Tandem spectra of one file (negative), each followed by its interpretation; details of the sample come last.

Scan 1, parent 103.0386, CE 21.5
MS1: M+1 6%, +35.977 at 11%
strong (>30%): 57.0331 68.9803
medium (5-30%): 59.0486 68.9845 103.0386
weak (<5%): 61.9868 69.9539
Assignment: Losses from the precursor: CO2 to 59.0486, CH2O2 to 57.0331. No confident formula. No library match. RT 31.3 min.

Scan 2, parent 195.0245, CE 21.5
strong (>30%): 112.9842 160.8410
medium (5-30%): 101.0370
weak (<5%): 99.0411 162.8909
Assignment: Likely inorganic or metal-containing ion. Confidence 0.80. RT 31.5 min.

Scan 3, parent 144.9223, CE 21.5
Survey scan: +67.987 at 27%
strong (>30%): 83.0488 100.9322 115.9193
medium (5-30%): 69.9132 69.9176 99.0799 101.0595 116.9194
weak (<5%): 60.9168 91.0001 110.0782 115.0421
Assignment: Likely inorganic or metal-containing ion. Confidence 0.80. RT 31.4 min.

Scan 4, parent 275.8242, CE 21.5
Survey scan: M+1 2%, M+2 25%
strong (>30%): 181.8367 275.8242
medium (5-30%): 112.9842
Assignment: Likely inorganic or metal-containing ion. A better scan would help confirm this. Confidence 0.78. RT 31.4 min.

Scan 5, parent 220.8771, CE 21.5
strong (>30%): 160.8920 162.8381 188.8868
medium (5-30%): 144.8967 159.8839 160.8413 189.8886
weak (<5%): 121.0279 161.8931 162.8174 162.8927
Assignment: Likely inorganic or metal-containing ion. A better scan would help confirm this. Confidence 0.78. The spectrum may be mixed. RT 31.5 min.

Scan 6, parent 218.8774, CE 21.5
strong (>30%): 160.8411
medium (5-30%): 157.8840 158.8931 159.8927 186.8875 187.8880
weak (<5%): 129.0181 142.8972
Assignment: Likely inorganic or metal-containing ion. Confidence 0.80. The spectrum may be mixed. RT 31.3 min.

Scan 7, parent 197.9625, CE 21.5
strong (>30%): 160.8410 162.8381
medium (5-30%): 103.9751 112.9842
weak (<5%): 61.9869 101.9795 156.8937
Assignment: Likely inorganic or metal-containing ion. Confidence 0.80. The spectrum may be mixed. RT 31.4 min.

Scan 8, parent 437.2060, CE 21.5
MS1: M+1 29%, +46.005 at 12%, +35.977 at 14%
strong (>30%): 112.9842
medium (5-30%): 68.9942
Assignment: Best ion formula, uncertain: C23H30N2NaO5-. This ion alone may not settle the call. RT 31.3 min.

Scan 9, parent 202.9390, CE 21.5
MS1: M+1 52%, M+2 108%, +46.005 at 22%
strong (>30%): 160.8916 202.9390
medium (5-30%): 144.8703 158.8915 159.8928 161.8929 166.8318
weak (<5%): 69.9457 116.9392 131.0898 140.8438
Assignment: Likely inorganic or metal-containing ion. Confidence 0.80. RT 31.3 min.

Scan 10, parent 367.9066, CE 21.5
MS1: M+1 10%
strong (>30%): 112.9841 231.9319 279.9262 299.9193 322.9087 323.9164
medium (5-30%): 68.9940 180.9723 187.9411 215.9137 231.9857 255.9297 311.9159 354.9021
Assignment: Likely inorganic or metal-containing ion. Confidence 0.80. RT 31.5 min.

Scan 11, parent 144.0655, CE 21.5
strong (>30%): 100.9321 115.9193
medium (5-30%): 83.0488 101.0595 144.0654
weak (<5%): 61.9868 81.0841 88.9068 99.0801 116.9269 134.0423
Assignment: Likely inorganic or metal-containing ion. Confidence 0.80. RT 31.4 min.

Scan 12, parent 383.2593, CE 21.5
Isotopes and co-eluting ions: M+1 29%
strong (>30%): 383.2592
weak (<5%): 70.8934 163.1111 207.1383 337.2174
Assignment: Ion C25H35O3-, likely [M-H]- of C25H36O3; structure open. RT 31.4 min.

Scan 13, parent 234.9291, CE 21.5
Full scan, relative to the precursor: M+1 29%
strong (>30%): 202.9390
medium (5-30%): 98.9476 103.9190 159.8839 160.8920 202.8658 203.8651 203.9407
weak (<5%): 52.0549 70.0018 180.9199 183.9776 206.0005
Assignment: Likely inorganic or metal-containing ion. Confidence 0.80. RT 31.4 min.

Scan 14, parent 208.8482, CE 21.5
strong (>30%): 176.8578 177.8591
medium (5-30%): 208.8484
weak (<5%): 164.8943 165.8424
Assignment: Likely inorganic or metal-containing ion. Confidence 0.80. RT 31.3 min.

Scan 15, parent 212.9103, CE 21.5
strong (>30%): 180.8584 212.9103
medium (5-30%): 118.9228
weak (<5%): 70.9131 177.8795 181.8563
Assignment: Likely inorganic or metal-containing ion. Confidence 0.80. The spectrum may be mixed. RT 31.4 min.

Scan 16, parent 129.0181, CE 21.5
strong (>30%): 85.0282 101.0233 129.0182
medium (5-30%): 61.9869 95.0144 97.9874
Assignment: Losses from the precursor: CO to 101.0233, CO2 to 85.0282. No confident formula. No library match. The spectrum may be mixed. RT 31.3 min.

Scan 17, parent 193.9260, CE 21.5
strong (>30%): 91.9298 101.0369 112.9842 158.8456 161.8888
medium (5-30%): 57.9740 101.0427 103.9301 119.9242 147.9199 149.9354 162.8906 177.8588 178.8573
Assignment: Likely inorganic or metal-containing ion. Confidence 0.80. The spectrum may be mixed. RT 31.3 min.

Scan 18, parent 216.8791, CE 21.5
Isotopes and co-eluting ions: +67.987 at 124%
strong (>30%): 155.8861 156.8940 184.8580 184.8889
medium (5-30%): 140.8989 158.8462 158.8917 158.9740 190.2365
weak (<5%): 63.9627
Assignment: Likely inorganic or metal-containing ion. Confidence 0.80. RT 31.5 min.

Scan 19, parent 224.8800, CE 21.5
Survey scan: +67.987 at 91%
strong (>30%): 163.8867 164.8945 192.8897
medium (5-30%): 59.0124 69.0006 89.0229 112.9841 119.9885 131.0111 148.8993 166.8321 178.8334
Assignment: Likely inorganic or metal-containing ion. Confidence 0.80. RT 31.5 min.

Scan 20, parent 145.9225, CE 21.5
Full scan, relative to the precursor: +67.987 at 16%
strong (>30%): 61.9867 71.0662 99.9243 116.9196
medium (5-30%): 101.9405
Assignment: Likely inorganic or metal-containing ion. Confidence 0.80. RT 31.5 min.

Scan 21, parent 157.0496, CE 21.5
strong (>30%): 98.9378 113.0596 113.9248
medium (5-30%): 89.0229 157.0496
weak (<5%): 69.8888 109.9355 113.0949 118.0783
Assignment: Likely inorganic or metal-containing ion. A better scan would help confirm this. Confidence 0.78. The spectrum may be mixed. RT 31.4 min.

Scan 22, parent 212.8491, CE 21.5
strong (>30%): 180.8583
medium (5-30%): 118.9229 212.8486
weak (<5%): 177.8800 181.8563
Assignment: Likely inorganic or metal-containing ion. Confidence 0.80. RT 31.3 min.

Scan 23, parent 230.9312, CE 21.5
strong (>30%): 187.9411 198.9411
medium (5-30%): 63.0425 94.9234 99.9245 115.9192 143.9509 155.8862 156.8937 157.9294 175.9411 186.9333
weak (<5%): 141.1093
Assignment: Likely inorganic or metal-containing ion. Confidence 0.80. RT 31.4 min.

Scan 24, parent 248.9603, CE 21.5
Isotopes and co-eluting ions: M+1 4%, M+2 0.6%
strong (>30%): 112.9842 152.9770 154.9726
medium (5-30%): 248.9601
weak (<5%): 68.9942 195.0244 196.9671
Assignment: Likely inorganic or metal-containing ion. Confidence 0.80. RT 31.3 min.

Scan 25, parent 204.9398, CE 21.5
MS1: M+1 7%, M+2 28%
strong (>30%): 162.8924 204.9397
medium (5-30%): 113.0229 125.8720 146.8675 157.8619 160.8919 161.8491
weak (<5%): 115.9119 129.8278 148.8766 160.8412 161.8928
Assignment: Likely inorganic or metal-containing ion. Confidence 0.80. RT 31.4 min.

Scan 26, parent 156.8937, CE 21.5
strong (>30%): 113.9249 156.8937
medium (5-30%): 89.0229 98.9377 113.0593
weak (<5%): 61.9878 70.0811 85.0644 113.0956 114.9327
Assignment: Likely inorganic or metal-containing ion. Confidence 0.80. The spectrum may be mixed. RT 31.4 min.

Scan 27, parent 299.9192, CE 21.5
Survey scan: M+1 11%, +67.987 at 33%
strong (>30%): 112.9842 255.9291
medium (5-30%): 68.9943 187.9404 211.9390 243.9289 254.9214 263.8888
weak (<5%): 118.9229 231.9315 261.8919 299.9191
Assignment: Likely inorganic or metal-containing ion. Confidence 0.80. RT 31.4 min.

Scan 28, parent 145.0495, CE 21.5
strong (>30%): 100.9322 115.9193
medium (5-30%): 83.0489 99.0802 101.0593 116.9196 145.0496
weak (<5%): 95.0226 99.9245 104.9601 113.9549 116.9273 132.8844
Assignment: Likely inorganic or metal-containing ion. A better scan would help confirm this. Confidence 0.78. The spectrum may be mixed. RT 31.4 min.

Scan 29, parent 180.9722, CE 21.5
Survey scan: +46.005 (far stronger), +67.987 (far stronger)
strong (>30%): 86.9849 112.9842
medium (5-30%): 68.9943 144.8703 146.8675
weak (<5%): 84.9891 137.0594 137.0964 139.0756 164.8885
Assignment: Likely inorganic or metal-containing ion. Confidence 0.80. RT 31.3 min.

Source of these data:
Species: Solanum lycopersicum
Mass spectrometer: Thermo Q Exactive Plus Orbitrap
Preparation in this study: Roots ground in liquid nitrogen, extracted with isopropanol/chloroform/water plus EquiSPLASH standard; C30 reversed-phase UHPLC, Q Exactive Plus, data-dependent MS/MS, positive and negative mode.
Strain: Moneymaker
Method: C30 reversed phase, negative mode
Treatment: hypoxia (48 h waterlogging)
Material: roots
Extract: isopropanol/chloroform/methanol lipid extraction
Data set: Hypoxia-driven dynamics of tomato root lipidome
